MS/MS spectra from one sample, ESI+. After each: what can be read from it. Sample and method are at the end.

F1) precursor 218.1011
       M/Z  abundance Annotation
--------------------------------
    99.043          8  C5H7O2+
   116.070         14 C5H10NO2+
   130.050         41 C5H8NO3+ loss of C4H8O2
   131.051         10
   132.101        100 C6H14NO2+ loss of C3H2O3
   133.104         12
   145.018          8
   174.078         12
   200.047          9
   216.087         32
Annotation: Tentative composition C9H16NO5+. (p = 0.68). It comes off at 25 s.

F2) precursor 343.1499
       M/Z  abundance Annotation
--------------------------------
   105.034         36   C7H5O+
   153.089         10 C9H13O2+
   163.074        100 C10H11O2+
   164.078         18
   165.084         10
   211.130         21 C12H19O3+
   293.211         12
   295.188         12
   311.221         10
   323.218         11
Annotation: [M+H]+ of C20H22O5; a weak lead is Di(propylene glycol) dibenzoate, CC(COCC(C)OC(=O)c1ccccc1)OC(=O)c1ccccc1 or something close to it. A better scan would help confirm this. (p = 0.54). It comes off at 261 s.
Chance of each structure for C20H22O5 [M+H]+: Di(propylene glycol) dibenzoate, CC(COCC(C)OC(=O)c1ccccc1)OC(=O)c1ccccc1 26% | 2-(2-benzoyloxypropoxy)propyl benzoate, CC(COC(=O)c1ccccc1)OCC(C)OC(=O)c1ccccc1 18% | 3-(3-benzoyloxypropoxy)propyl benzoate, O=C(OCCCOCCCOC(=O)c1ccccc1)c1ccccc1 5% | other 51%

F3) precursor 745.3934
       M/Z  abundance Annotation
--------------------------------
   233.076          9 C11H14NaO4+
   250.082         12
   251.087          5
   362.221          5
   383.274          6  C29H35+
   384.191        100
   385.195         24
   386.185          7
   689.459          5
   727.451          6
Annotation: Tentative composition C48H54N2NaO4+. A better scan would help confirm this. (p = 0.79). It comes off at 440 s.

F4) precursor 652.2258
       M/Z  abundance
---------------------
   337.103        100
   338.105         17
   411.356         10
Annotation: Tentative composition C36H36NaO10+. What was isolated is the M+1 isotope of that ion. (p = 0.62). It comes off at 557 s.

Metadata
Organism or sample type: Homo sapiens
Acquired on: maXis
Material: skin swab
Title: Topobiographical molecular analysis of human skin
